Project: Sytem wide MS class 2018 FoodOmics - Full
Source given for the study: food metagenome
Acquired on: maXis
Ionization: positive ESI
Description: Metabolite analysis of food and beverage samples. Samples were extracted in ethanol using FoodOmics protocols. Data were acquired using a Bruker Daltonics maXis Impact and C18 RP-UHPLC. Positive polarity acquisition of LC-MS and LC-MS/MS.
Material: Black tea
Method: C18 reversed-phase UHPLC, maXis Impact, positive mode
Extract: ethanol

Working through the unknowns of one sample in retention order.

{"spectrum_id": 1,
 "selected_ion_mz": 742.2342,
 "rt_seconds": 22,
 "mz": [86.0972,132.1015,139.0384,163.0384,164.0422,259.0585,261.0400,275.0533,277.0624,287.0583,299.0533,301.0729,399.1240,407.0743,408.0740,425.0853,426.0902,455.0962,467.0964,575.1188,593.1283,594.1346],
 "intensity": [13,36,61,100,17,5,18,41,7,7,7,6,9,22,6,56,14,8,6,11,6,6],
 "ann": ["","C6H14NO2+","C7H7O3+","C9H7O3+","","C14H11O5+","","C14H11O6+","","C8H15O11+","C16H11O6+","","","C22H15O8+","C14H18NO13+","C22H17O9+","","C23H19O10+","C24H19O10+","","C30H25O13+",""]}
Interpretation: Tentative composition C36H40NO16+.

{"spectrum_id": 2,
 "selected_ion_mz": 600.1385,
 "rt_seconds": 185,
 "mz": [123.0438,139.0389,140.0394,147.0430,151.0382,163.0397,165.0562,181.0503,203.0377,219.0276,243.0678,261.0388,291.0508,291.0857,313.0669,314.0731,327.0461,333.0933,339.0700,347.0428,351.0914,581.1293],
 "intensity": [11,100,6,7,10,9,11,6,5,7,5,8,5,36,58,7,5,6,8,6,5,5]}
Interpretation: Small ions: 139.0389 C7H7O3+, 123.0438 C7H7O2+.

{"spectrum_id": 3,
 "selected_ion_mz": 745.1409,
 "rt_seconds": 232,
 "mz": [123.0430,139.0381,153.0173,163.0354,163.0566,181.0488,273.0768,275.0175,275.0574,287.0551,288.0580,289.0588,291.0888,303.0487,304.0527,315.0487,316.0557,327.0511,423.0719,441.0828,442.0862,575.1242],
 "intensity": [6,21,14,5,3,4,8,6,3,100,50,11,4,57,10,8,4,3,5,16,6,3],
 "ann": ["C7H7O2+","C7H7O3+","C7H5O4+","","","C9H9O4+","","C13H7O7+","","C15H11O6+","","","","C15H11O7+","","C16H11O7+","","","C22H15O9+","","",""]}
Interpretation: C37H29O17+; most likely C37H28O17 as [M+H]+. No structure assigned.

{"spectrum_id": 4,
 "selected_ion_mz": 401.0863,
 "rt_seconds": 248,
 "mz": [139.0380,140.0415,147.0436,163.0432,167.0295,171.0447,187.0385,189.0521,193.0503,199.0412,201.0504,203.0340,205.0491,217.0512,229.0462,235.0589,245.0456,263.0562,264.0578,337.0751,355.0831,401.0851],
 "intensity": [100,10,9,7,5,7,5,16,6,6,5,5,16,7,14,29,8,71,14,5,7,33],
 "ann": ["C7H7O3+","","C9H7O2+","","","","C11H7O3+","","","","","C11H7O4+","C11H9O4+","","","C12H11O5+","","","","","","C20H17O9+ (precursor)"]}
Interpretation: C20H17O9+; most likely C20H16O9 as [M+H]+. No structure assigned. A better scan would help confirm this.
Chance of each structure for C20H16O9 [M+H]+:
  Theaflagallin, O=c1cc(C2Oc3cc(O)cc(O)c3CC2O)cc2cc(O)c(O)c(O)c2c1O, p=0.34
  O=c1ccc2c(C3Oc4cc(O)cc(O)c4CC3O)cc(O)c(O)c2c(O)c1O, p=0.14
  other, p=0.52

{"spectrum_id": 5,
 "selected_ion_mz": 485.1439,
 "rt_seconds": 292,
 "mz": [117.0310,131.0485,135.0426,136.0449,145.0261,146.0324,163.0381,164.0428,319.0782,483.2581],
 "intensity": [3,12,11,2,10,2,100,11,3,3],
 "ann": ["","C9H7O+","C8H7O2+","","","","C9H7O3+","","",""]}
Interpretation: [M+H]+ of C25H24O10; a weak lead is O=C(C=Cc1ccccc1)OC1CC(O)(C(=O)O)CC(OC(=O)C=Cc2ccc(O)c(O)c2)C1O or something close to it.
Chance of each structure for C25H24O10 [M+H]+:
  O=C(C=Cc1ccccc1)OC1CC(O)(C(=O)O)CC(OC(=O)C=Cc2ccc(O)c(O)c2)C1O, p=0.36
  O=C(C=Cc1ccc(O)c(O)c1)OC1CC(O)(C(=O)O)CC(O)C1OC(=O)C=Cc1ccccc1 (in silico), p=0.06
  O=C(C=Cc1ccccc1)OC1CC(O)(C(=O)O)CC(O)C1OC(=O)C=Cc1ccc(O)c(O)c1 (in silico), p=0.06
  other, p=0.52

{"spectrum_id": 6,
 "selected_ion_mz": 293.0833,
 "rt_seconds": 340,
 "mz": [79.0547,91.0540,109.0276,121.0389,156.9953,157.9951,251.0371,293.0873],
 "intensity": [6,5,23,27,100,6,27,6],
 "ann": ["C6H7+","C7H7+","C6H5O2+","","C6H5O3S+","","C12H11O4S+",""]}
Interpretation: [M+H]+ of C15H16O4S, probably 4-((4-Isopropoxyphenyl)sulfonyl)phenol, CC(C)Oc1ccc(S(=O)(=O)c2ccc(O)cc2)cc1.
Chance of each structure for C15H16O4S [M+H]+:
  4-((4-Isopropoxyphenyl)sulfonyl)phenol, CC(C)Oc1ccc(S(=O)(=O)c2ccc(O)cc2)cc1, p=0.90
  other, p=0.10

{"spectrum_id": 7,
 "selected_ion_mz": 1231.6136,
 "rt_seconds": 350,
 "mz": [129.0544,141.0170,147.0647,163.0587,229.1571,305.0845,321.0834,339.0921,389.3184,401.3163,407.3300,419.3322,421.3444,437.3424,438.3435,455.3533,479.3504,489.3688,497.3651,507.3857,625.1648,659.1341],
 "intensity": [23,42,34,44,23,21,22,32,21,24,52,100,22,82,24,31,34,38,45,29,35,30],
 "ann": ["C6H9O3+","C6H5O4+","C6H11O4+","C6H11O5+","C16H21O+","C12H17O9+","","C12H19O11+","C29H41+","C30H41+","C29H43O+","","C30H45O+","","","","C32H47O3+","C34H49O2+","C25H53O9+","C27H55O8+","",""]}
Interpretation: Ion formula C60H95O26+; adduct and structure open.

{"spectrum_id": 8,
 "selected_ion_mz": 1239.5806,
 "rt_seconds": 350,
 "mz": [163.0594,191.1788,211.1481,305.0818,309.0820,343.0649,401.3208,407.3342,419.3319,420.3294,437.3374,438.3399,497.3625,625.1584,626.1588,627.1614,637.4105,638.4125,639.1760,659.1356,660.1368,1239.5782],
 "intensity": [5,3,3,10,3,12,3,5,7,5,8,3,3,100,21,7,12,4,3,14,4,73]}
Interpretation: Ion formula C59H92NaO26+; adduct and structure open. Some main peaks are unassigned, so the spectrum may be mixed.

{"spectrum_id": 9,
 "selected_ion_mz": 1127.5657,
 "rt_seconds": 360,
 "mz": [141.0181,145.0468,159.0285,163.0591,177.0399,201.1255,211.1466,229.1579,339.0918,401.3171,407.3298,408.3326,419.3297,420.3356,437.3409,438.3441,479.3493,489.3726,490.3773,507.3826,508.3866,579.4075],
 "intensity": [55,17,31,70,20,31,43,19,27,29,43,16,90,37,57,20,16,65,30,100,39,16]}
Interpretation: Small ions: 141.0181 C6H5O4+.

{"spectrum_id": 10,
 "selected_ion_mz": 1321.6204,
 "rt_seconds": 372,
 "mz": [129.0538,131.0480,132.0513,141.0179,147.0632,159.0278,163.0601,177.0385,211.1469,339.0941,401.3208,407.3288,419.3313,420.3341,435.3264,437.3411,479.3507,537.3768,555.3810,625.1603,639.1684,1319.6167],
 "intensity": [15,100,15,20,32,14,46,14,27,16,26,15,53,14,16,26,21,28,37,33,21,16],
 "ann": ["C6H9O3+","C9H7O+","","C6H5O4+","","C6H7O5+","C6H11O5+","C6H9O6+","C16H19+","","C30H41+","C29H43O+","C30H43O+","","C30H43O2+","C30H45O2+","C32H47O3+","","","","",""]}
Interpretation: [M+H]+ of C66H96O27; a weak lead is Assamsaponin J, CC(=O)OC1C(OC(=O)C=Cc2ccccc2)C2(CO)C(OC(C)=O)CC3(C)C(=CCC4C5(C)CCC(OC6OC(C(=O)O)C(O)C(OC7OCC(O)C(O)C7OC7OC(C)C(O)C(O)C7O)C6OC6OC(CO)C(O)C(O)C6O)C(C)(C)C5CCC43C)C2CC1(C)C or something close to it. Likely class: Prenol lipids.
Chance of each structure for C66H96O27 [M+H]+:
  Assamsaponin J, CC(=O)OC1C(OC(=O)C=Cc2ccccc2)C2(CO)C(OC(C)=O)CC3(C)C(=CCC4C5(C)CCC(OC6OC(C(=O)O)C(O)C(OC7OCC(O)C(O)C7OC7OC(C)C(O)C(O)C7O)C6OC6OC(CO)C(O)C(O)C6O)C(C)(C)C5CCC43C)C2CC1(C)C, p=0.35
  other, p=0.65

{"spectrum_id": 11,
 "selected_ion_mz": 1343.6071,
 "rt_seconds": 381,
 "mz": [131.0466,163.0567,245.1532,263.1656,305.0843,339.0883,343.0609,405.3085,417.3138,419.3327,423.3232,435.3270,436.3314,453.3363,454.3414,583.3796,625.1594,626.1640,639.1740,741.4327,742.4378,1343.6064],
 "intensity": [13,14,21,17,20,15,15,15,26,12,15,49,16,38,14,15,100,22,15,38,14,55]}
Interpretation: Tentative composition C66H96NaO27+. Another ion of the same compound would help confirm this.

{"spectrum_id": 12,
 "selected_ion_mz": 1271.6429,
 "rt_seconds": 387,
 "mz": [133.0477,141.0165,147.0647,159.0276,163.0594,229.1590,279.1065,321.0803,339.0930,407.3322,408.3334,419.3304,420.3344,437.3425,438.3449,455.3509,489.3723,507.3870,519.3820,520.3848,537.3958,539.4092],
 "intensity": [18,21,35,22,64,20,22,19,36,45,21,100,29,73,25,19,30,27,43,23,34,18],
 "ann": ["","","C6H11O4+","C6H7O5+","C6H11O5+","C16H21O+","C11H19O8+","C12H17O10+","C12H19O11+","","","C30H43O+","","","","C30H47O3+","C34H49O2+","C27H55O8+","C35H51O3+","","",""]}
Interpretation: C63H99O26+; most likely C63H98O26 as [M+H]+. No structure assigned.
Chance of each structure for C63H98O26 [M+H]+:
  CC=C(C)C(=O)OC1C(OC(=O)C(C)=CC)C2(CO)C(O)CC3(C)C(=CCC4C5(C)CCC(OC6OC(C(=O)O)C(O)C(OC7OCC(O)C(O)C7OC7OC(C)C(O)C(O)C7O)C6OC6OC(CO)C(O)C(O)C6O)C(C)(C)C5CCC43C)C2CC1(C)C (in silico), p=0.08
  CC=C(C)C(=O)OC1C(O)C(C)OC(OC2C(OC(=O)C(C)=CC)C3(CO)C(O)CC4(C)C(=CCC5C6(C)CCC(OC7OC(C(=O)O)C(O)C(OC8OC(CO)C(O)C8O)C7OC7OC(CO)C(O)C(O)C7O)C(C)(C)C6CCC54C)C3CC2(C)C)C1O, p=0.05
  CC=C(C)C(=O)OC1C(C)OC(OC2C(OC(=O)C(C)=CC)C3(CO)C(O)CC4(C)C(=CCC5C6(C)CCC(OC7OC(C(=O)O)C(O)C(OC8OC(CO)C(O)C8O)C7OC7OC(CO)C(O)C(O)C7O)C(C)(C)C6CCC54C)C3CC2(C)C)C(O)C1O, p=0.04
  other, p=0.83

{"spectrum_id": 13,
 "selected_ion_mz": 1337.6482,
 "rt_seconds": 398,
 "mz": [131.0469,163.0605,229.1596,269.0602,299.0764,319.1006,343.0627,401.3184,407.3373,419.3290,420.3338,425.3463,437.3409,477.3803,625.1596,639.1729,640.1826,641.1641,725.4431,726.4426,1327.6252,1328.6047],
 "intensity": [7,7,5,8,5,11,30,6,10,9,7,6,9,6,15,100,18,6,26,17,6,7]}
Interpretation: Tentative composition C65H102NaO27+. Another ion of the same compound would help confirm this. Some main peaks are unassigned, so the spectrum may be mixed.

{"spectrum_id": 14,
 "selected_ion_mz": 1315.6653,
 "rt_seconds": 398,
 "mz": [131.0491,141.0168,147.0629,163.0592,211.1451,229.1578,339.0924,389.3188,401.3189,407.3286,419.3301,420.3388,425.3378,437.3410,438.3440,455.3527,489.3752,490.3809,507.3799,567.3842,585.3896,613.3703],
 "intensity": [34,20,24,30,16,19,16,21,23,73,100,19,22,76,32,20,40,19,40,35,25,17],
 "ann": ["C9H7O+","C6H5O4+","","C6H11O5+","","C16H21O+","C12H19O11+","C29H41+","C30H41+","C29H43O+","C30H43O+","C30H44O+•","C29H45O2+","C30H45O2+","","C30H47O3+","C27H53O7+","","C34H51O3+","","",""]}
Interpretation: Tentative composition C65H103O27+.

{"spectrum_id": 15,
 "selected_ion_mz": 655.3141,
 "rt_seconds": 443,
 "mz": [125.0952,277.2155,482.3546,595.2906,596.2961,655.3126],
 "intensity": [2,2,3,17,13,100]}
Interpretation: Mass differences fit C2H4O2 to 595.2906. Tentative formulas, best first: C36H47O11+ (score 0.09, explains 100%).

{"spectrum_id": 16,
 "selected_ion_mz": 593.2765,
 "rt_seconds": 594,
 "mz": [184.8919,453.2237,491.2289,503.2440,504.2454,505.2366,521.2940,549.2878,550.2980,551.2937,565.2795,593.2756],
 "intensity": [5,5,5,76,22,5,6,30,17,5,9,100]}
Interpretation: Mass differences fit CO to 565.2795, CO2 to 549.2878.
